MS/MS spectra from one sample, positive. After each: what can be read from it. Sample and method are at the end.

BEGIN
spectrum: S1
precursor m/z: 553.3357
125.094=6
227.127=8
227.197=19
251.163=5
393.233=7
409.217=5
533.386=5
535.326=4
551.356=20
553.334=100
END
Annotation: Tentative composition C30H49O9+. This scan alone may not settle the call. Retention 367 s.

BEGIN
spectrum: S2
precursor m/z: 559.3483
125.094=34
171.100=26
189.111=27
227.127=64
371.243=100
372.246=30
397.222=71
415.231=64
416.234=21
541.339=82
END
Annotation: Tentative composition C29H51O10+. Retention 369 s.
Peak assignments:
189.111 C9H17O4+
227.127 C12H19O4+
371.243 C20H35O6+
397.222 C21H33O7+
415.231 C21H35O8+

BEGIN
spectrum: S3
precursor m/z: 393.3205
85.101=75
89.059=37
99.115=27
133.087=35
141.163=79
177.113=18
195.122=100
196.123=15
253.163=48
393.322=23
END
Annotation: Ranked ion formulas (unconfirmed): C21H45O6+ 0.66. Top candidate: [M+H]+ of C21H44O6. Under C21H45O6+: peaks explained: 253.163 C11H25O6+, 195.122 C8H19O5+, 141.163 C10H21+, 85.101 C6H13+. Retention 365 s.

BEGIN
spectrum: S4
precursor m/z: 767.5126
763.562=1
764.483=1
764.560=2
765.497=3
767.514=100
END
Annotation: Tentative composition C37H76NaO14+. This ion alone may not settle the call. Retention 360 s.

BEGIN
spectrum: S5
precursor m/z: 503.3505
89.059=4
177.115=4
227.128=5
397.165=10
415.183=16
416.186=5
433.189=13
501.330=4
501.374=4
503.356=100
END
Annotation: Fragments with one fitting formula: 89.059 C4H9O2+. Often a marker: 89.059 (polyethylene glycol unit); isomers are possible. Retention 359 s.

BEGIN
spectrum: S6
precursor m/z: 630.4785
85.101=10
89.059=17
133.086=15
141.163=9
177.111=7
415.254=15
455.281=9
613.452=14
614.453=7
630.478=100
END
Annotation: C31H68NO11+; most likely C31H64O11 as [M+NH4]+. No structure assigned. Class: Organooxygen compounds. Confidence 0.80. Retention 362 s.
Peak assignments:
85.101 C6H13+
89.059 C4H9O2+
133.086 C6H13O3+
141.163 C10H21+
177.111 C8H17O4+
415.254 C18H39O10+
613.452 C31H65O11+ (loss of NH3)
630.478 precursor
Chance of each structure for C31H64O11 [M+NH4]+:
CCCCCCCCCCOCC(C)OCCOCCOCCOCCOCCOCCOCCOCCOCCO (in silico): 0.11
other: 0.89

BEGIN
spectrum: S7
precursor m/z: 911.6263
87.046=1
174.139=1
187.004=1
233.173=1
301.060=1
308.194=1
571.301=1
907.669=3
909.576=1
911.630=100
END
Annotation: Ion formula C45H92NaO16+; adduct and structure open. This ion alone may not settle the call. Retention 367 s.

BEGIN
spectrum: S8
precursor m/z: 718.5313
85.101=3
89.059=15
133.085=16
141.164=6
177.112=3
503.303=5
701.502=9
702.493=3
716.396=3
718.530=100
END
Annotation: C35H76NO13+; most likely C35H72O13 as [M+NH4]+. No structure assigned. Class: Organooxygen compounds. Confidence 0.75. Retention 361 s.
Peak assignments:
85.101 C6H13+
89.059 C4H9O2+
133.085 C6H13O3+
141.164 C10H21+
177.112 C8H17O4+
503.303 C22H47O12+
701.502 C35H73O13+ (loss of NH3)
718.530 precursor
Chance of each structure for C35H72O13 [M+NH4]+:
CCCCCCCCCCCOCCOCCOCCOCCOCCOCCOCCOCCOCCOCCOCCOCCO: 0.19
other: 0.81

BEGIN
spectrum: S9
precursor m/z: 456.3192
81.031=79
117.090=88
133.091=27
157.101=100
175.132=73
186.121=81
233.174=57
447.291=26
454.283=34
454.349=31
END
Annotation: Tentative composition C21H46NO9+. This scan alone may not settle the call. Much of the strong signal is not assigned to this ion. Retention 370 s.

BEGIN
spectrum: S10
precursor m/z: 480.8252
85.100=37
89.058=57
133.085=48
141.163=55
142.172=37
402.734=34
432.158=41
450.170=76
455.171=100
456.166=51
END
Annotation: Fragments with one fitting formula: 141.163 C10H21+. Retention 360 s.

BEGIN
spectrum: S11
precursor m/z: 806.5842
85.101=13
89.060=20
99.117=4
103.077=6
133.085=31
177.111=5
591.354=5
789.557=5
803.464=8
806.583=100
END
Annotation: Mass differences fit NH3 to 789.557. Fragments with one fitting formula: 99.117 C7H15+, 89.060 C4H9O2+, 85.101 C6H13+. Often a marker: 89.060 (polyethylene glycol unit); isomers are possible. Retention 360 s.

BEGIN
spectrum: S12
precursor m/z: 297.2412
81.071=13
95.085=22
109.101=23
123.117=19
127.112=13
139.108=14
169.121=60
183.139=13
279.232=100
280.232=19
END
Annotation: Ion formula C18H33O3+; adduct and structure open. This scan alone may not settle the call. Confidence 0.97. Retention 370 s.
Peak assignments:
81.071 C6H9+
95.085 C7H11+
109.101 C8H13+
123.117 C9H15+
127.112 C8H15O+
279.232 C18H31O2+ (loss of H2O)

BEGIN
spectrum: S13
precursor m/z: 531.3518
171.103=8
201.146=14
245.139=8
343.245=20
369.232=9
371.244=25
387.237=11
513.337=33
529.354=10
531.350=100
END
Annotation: Unknown. Retention 366 s.

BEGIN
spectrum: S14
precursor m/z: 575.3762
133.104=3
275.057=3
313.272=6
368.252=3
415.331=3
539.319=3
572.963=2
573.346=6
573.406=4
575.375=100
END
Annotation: Tentative composition C28H56NaO10+. This scan alone may not settle the call. Retention 366 s.

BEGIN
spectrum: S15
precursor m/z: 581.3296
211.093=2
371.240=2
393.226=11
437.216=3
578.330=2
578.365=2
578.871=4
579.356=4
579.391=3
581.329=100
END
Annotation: Ion formula C29H50NaO10+; adduct and structure open. This scan alone may not settle the call. Retention 369 s.
